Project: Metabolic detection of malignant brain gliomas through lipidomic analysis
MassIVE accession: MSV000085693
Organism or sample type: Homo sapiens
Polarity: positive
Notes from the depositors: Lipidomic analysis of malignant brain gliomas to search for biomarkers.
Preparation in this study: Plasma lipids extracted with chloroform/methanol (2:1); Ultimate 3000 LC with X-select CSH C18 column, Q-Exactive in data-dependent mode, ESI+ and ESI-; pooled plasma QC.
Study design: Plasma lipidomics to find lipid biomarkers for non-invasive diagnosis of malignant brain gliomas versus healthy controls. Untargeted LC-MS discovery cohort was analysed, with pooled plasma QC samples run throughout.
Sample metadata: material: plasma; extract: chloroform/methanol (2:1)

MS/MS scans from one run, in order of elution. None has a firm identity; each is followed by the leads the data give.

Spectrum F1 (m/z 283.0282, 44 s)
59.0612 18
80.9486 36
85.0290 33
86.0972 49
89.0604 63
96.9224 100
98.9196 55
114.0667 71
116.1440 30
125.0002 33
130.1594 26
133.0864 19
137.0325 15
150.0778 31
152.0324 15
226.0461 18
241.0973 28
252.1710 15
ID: By mass alone: 85.0290 C4H5O2+, 59.0612 C2H7N2+. No formula scored well. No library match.

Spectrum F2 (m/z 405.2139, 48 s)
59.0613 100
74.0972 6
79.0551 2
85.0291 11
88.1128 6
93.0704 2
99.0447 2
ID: By mass alone: 88.1128 C5H14N+, 85.0291 C4H5O2+, 74.0972 C4H12N+, 59.0613 C2H7N2+. No formula scored well. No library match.

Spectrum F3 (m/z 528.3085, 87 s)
57.0708 39 C4H9+
59.0613 34
67.0551 22 C5H7+
71.0863 48 C5H11+
79.0550 20 C6H7+
81.0707 21 C6H9+
85.1019 32 C6H13+
91.0549 21 C7H7+
93.0705 19 C7H9+
95.0862 14 C7H11+
101.0604 19 C5H9O2+
105.0705 15 C8H9+
111.0446 19 C6H7O2+
129.0550 24 C6H9O3+
133.1017 16 C10H13+
311.2580 25 C19H35O3+
387.2895 100 C25H39O3+ (C2H8NO4P lost)
388.2923 17
ID: Tentative composition C27H47NO7P+. Estimated probability 0.61.

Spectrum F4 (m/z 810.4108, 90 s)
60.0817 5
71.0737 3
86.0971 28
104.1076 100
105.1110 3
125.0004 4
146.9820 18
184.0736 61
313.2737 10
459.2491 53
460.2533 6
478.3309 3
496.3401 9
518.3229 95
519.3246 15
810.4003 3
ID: By mass alone: 104.1076 C5H14NO+, 86.0971 C5H12N+. Possible markers: 104.1076 (choline). No formula scored well. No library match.

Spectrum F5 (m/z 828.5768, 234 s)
60.0817 3
86.0971 20 C5H12N+
125.0002 10 C2H6O4P+
184.0736 100
185.0774 2
646.4090 5 C33H61NO9P+ (C12H22O lost)
778.5391 8 C44H77NO8P+ (CH6O2 lost)
779.5386 3
796.5511 4 C44H79NO9P+ (CH4O lost)
ID: Tentative composition C45H83NO10P+.

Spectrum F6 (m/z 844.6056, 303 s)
60.0816 3
86.0971 17 C5H12N+
125.0001 10 C2H6O4P+
184.0735 100
185.0771 5
780.5535 9 C44H79NO8P+ (C2H8O2 lost)
781.5580 3
ID: Tentative composition C46H87NO10P+. This spectrum alone may not be enough to confirm it. Estimated probability 0.61.

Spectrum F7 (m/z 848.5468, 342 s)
60.0817 3
86.0972 18 C5H12N+
125.0002 10
184.0736 100
185.0772 10
757.5577 11
758.5591 5
848.5559 2
ID: Tentative composition C45H80NNaO10P+. This ion alone may not settle the call. Estimated probability 0.54.

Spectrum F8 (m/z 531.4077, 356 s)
57.0708 24 C4H9+
59.0613 76
71.0863 28 C5H11+
73.0291 26 C3H5O2+
74.0973 3
77.0063 5 C2H5OS+
85.1019 16 C6H13+
88.1129 6
97.1022 6 C7H13+
102.1281 6
105.0010 100 C3H5O2S+
111.1174 6 C8H15+
184.0737 3
273.1903 6 C15H29O2S+
291.2009 4
345.2094 10 C18H33O4S+ (C12H26O lost)
375.9608 3
531.4082 15 C30H59O5S+ (precursor)
ID: [M+H]+ of C30H58O5S; probably CCCCCCCCCCCCOC(=O)CCSCCC(=O)OCCCCCCC(O)CCCCC or a near isomer. Class: Carboxylic acids and derivatives. Estimated probability 0.83.
Possible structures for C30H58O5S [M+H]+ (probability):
- Didodecyl 3,3'-sulphinylbispropionate, CCCCCCCCCCCCOC(=O)CC[S+]([O-])CCC(=O)OCCCCCCCCCCCC (0.30)
- CCCCCCCCCCCCOC(=O)CCSCCC(=O)OCCCCCCC(O)CCCCC (0.05)
- CCCCCCCCCCCCOC(=O)CCSCC(O)C(=O)OCCCCCCCCCCCC (0.04)
- CC(C)CCCCCCCCCOC(=O)CC[S+]([O-])CCC(=O)OCCCCCCCCCC(C)C (in silico) (0.03)
- CCCCCCCCCCCCOC(=O)CCSCCC(=O)OCCCCCCCCCCCCO (in silico) (0.03)
- none of these (0.55)

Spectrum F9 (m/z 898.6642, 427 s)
86.0971 19 C5H12N+
104.1081 3
125.0001 9 C2H6O4P+
146.9821 5
184.0736 100
185.0775 3
679.5302 5
808.5860 17
809.5879 4
ID: C54H93NO7P+; most likely C54H94NO8P as [M+H-H2O]+. No structure assigned. Estimated probability 0.75.

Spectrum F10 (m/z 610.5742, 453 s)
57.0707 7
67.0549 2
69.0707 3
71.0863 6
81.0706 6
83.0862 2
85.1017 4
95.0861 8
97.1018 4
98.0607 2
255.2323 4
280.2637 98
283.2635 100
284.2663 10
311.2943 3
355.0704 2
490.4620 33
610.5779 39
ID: By mass alone: 95.0861 C7H11+, 81.0706 C6H9+, 71.0863 C5H11+, 57.0707 C4H9+. Formula candidates: C38H76NO4+ (78% of fragment height). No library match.

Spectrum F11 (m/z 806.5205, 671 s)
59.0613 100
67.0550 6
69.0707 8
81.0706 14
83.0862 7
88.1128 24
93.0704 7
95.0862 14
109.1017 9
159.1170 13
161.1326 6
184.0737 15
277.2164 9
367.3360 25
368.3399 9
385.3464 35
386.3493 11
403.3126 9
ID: By mass alone: 161.1326 C12H17+, 159.1170 C12H15+, 109.1017 C8H13+, 95.0862 C7H11+, 93.0704 C7H9+, 88.1128 C5H14N+, 83.0862 C6H11+, 81.0706 C6H9+, 69.0707 C5H9+, 67.0550 C5H7+, 59.0613 C2H7N2+. No formula scored well. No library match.

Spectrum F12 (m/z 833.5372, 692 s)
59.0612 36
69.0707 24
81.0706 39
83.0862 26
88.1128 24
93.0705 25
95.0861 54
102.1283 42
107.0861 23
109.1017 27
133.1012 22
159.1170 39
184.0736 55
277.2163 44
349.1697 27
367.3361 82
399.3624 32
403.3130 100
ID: By mass alone: 159.1170 C12H15+, 133.1012 C10H13+, 109.1017 C8H13+, 107.0861 C8H11+, 102.1283 C6H16N+, 95.0861 C7H11+, 93.0705 C7H9+, 88.1128 C5H14N+, 83.0862 C6H11+, 81.0706 C6H9+, 69.0707 C5H9+, 59.0612 C2H7N2+. No formula scored well. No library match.

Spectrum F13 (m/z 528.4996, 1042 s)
57.0708 76 C4H9+
59.0612 37
71.0864 100 C5H11+
74.0971 4
83.0498 4
83.0862 3
85.1019 52 C6H13+
88.1127 5
99.1177 11 C7H15+
101.0602 40 C5H9O2+
111.0446 36 C6H7O2+
113.1330 8 C8H17+
129.0549 37 C6H9O3+
147.0656 28 C6H11O4+
311.2585 41
312.2613 4
329.2702 16 C19H37O4+ (C13H29N lost)
511.4747 16 C32H63O4+ (NH3 lost)
ID: C32H66NO4+; most likely C32H62O4 as [M+NH4]+. No structure assigned. Class: Fatty Acyls. Estimated probability 0.89.
Possible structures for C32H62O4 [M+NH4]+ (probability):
- bis(11-methyldodecyl) hexanedioate, CC(C)CCCCCCCCCCOC(=O)CCCCC(=O)OCCCCCCCCCCC(C)C (0.16)
- ditridecyl hexanedioate, CCCCCCCCCCCCCOC(=O)CCCCC(=O)OCCCCCCCCCCCCC (0.12)
- none of these (0.72)
